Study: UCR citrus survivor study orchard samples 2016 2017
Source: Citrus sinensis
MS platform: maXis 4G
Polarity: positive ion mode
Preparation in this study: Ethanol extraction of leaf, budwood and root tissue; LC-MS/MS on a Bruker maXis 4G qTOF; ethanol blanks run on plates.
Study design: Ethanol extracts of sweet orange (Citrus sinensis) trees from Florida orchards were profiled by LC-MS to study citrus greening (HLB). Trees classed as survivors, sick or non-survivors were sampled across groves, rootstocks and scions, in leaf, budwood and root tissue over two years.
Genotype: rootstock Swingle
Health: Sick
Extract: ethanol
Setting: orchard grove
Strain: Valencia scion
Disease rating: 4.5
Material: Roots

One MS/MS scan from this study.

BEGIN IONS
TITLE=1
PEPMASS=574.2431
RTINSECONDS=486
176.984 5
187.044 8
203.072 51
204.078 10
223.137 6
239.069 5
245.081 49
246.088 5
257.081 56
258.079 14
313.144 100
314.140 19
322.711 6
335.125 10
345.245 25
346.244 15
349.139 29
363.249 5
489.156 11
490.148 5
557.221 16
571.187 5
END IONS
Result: Tentative composition C33H36NO8+. This ion alone may not settle the call.
Peaks: 490.148 C27H24NO8+ (C6H12 lost); 489.156 C28H25O8+ (C5H11N lost); 335.125 C21H19O4+; 314.140 C18H20NO4+; 313.144 C19H21O4+; 257.081 C15H13O4+; 245.081 C14H13O4+; 239.069 C15H11O3+; 203.072 C12H11O3+; 187.044 C4H11O8+
